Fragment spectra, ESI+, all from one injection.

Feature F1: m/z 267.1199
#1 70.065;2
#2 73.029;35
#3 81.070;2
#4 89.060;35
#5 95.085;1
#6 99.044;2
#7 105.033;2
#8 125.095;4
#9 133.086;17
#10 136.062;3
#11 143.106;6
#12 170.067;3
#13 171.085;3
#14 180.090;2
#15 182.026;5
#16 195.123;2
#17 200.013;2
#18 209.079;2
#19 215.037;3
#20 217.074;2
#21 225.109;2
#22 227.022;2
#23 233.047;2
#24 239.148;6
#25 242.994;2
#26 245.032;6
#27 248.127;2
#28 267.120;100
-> Tentative composition C12H20NaO5+. This scan alone may not settle the call. Confidence 0.76. It comes off at 63 s.
Annotated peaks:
73.029 C3H5O2+
81.070 C6H9+
89.060 C4H9O2+
95.085 C7H11+
99.044 C5H7O2+
105.033 C7H5O+
133.086 C6H13O3+
143.106 C8H15O2+
195.123 C8H19O5+
209.079 C9H14NaO4+
225.109 C10H18NaO4+
267.120 precursor

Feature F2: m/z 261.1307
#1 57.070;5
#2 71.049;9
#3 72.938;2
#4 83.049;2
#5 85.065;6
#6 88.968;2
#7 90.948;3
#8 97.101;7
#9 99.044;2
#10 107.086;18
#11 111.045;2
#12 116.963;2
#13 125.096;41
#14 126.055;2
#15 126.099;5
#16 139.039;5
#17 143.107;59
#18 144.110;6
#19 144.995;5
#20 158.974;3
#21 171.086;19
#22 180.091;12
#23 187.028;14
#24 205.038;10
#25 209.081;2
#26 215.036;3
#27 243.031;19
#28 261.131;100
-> Tentatively pentaethylene glycol, OCCOCCOCCOCCOCCO (C10H22O6, [M+Na]+). This ion alone may not settle the call. Confidence 0.70. It comes off at 60 s.
Annotated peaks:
57.070 C4H9+
71.049 C4H7O+
85.065 C5H9O+
97.101 C7H13+
99.044 C5H7O2+
107.086 C8H11+
125.096 C8H13O+
143.107 C8H15O2+
261.131 precursor

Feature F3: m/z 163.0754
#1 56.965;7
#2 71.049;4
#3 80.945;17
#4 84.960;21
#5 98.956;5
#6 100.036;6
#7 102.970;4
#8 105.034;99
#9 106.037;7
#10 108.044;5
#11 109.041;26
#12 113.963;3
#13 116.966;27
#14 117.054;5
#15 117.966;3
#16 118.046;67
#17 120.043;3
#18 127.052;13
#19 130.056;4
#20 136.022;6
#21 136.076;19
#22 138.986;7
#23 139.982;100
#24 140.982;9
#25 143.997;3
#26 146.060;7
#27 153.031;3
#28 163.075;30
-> The ion is C10H11O2+. Much of the strong signal is not assigned to this ion. It comes off at 61 s.

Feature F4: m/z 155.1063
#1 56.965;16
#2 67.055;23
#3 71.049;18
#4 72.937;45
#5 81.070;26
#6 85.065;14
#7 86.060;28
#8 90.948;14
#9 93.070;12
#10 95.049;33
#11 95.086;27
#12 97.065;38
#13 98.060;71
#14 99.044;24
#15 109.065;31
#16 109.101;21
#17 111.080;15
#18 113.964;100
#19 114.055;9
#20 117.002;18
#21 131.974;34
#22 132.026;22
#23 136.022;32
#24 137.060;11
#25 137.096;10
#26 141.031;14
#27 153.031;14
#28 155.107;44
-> Likely formula C9H14O2 ([M+H]+, ion C9H15O2+). Much of the strong signal is not assigned to this ion. It comes off at 62 s.

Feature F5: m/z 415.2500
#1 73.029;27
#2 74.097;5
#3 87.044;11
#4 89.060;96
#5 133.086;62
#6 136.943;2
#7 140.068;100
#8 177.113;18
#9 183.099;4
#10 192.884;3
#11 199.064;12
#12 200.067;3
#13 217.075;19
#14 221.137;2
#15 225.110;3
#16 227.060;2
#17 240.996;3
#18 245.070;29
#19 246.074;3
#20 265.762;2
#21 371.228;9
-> Small ions: 89.060 C4H9O2+, 87.044 C4H7O2+, 74.097 C4H12N+, 73.029 C3H5O2+. Possible markers: 89.060 (polyethylene glycol unit). No confident formula. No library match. It comes off at 60 s.

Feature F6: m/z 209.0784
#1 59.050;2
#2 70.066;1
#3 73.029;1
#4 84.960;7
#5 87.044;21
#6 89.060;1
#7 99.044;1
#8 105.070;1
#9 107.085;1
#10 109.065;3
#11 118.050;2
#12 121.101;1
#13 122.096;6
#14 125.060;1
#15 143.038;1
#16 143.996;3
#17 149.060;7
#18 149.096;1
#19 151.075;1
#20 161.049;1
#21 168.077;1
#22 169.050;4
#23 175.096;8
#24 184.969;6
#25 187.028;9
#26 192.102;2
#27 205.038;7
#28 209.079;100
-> Tentative composition C9H14NaO4+. It comes off at 59 s.

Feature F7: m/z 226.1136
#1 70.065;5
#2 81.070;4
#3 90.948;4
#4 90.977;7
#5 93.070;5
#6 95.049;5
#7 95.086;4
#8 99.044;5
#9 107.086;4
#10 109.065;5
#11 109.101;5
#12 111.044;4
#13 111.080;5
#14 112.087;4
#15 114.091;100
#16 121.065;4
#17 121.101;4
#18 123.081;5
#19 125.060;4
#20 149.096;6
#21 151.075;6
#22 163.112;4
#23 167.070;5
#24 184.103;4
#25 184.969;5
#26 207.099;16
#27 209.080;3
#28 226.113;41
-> No confident formula. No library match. It comes off at 66 s.

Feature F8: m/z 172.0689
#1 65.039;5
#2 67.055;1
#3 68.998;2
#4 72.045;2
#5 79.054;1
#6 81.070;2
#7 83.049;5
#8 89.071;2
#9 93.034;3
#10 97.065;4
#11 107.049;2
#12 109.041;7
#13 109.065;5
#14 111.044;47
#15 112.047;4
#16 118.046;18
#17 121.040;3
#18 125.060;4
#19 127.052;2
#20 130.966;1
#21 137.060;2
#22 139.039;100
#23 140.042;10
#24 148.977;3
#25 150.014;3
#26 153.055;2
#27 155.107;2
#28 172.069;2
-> Likely formula C8H10O4 ([M+H]+, ion C8H11O4+). What was isolated is the M+1 isotope of that ion. Confidence 0.91. It comes off at 62 s.

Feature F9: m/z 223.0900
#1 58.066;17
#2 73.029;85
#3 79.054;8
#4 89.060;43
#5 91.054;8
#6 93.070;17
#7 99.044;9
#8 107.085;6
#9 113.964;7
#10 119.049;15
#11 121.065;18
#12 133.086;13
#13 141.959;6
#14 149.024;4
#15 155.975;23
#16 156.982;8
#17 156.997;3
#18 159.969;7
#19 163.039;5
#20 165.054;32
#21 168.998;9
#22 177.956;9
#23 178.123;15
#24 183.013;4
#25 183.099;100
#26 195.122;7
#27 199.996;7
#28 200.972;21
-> Small ions: 107.085 C8H11+, 93.070 C7H9+, 91.054 C7H7+, 79.054 C6H7+, 58.066 C3H8N+. No confident formula. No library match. It comes off at 65 s.

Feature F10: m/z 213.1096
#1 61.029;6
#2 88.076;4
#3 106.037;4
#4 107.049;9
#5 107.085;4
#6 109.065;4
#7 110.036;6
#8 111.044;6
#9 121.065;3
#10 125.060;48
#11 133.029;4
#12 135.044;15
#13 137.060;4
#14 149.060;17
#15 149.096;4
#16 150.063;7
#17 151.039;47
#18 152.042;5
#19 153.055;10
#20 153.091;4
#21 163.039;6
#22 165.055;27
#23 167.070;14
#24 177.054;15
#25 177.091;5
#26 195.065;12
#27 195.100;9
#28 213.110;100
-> Tentative composition C9H18NaO4+. This spectrum alone may not be enough to confirm it. Much of the strong signal is not assigned to this ion. It comes off at 65 s.

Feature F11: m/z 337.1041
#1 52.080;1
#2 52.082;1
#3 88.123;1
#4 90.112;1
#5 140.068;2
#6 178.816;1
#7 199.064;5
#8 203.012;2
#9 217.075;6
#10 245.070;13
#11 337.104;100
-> Tentative composition C18H18NaO5+. This scan alone may not settle the call. It comes off at 68 s.

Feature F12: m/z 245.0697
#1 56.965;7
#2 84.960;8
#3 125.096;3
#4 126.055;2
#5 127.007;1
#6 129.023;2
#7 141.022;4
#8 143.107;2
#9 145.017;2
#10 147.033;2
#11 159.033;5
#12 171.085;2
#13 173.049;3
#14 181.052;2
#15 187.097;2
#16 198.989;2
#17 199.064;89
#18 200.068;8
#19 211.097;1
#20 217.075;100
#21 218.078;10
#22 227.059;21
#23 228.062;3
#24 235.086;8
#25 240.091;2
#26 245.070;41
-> Reads as metal adduct ion. Confidence 0.85. It comes off at 61 s.

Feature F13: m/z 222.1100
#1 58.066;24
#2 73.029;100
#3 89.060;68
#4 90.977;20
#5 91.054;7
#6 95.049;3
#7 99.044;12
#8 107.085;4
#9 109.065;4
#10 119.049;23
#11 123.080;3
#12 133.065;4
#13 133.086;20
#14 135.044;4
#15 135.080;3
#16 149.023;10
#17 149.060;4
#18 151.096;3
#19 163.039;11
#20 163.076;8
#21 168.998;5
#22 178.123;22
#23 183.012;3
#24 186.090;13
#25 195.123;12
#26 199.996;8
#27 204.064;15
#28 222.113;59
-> Likely formula C12H15NO3 ([M+H]+, ion C12H16NO3+). Confidence 0.84. It comes off at 59 s.
Annotated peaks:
58.066 C3H8N+
73.029 C3H5O2+
91.054 C7H7+
99.044 C5H7O2+
107.085 C8H11+
109.065 C7H9O+
119.049 C8H7O+
149.023 C8H5O3+
163.039 C9H7O3+
163.076 C10H11O2+
178.123 C11H16NO+
186.090 C12H12NO+
222.113 precursor

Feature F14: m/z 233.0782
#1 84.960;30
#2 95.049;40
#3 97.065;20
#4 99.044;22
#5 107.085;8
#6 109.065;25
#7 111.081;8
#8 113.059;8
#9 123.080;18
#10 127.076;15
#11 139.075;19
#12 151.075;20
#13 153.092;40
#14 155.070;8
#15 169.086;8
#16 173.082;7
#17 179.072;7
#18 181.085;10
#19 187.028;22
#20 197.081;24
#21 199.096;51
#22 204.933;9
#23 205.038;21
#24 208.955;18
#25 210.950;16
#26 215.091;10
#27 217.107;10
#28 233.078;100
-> Tentative composition C11H14NaO4+. This scan alone may not settle the call. Confidence 0.87. It comes off at 67 s.
Annotated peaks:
95.049 C6H7O+
97.065 C6H9O+
99.044 C5H7O2+
107.085 C8H11+
109.065 C7H9O+
111.081 C7H11O+
113.059 C6H9O2+
123.080 C8H11O+
127.076 C7H11O2+
139.075 C8H11O2+
151.075 C9H11O2+
153.092 C9H13O2+
155.070 C8H11O3+
169.086 C9H13O3+
173.082 C8H13O4+
181.085 C10H13O3+
197.081 C10H13O4+
233.078 precursor

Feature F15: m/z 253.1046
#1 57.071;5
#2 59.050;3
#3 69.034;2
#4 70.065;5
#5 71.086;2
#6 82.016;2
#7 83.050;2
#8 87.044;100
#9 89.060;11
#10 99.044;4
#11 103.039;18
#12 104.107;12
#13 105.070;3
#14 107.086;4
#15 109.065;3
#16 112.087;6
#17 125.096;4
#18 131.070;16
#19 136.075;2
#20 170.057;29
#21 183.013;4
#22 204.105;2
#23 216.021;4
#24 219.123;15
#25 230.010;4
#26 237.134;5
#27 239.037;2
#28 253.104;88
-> Likely formula C11H18O5 ([M+Na]+, ion C11H18NaO5+). Confidence 0.82. It comes off at 64 s.
Annotated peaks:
57.071 C4H9+
87.044 C4H7O2+
89.060 C4H9O2+
103.039 C4H7O3+
107.086 C8H11+
125.096 C8H13O+
131.070 C6H11O3+
170.057 C8H10O4+•
253.104 precursor

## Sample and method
Source: Homo sapiens
MS platform: Q Exactive
Method: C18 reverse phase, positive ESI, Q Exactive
Extract: ethanol-water (9:1)
Time: day 8
Material: feces
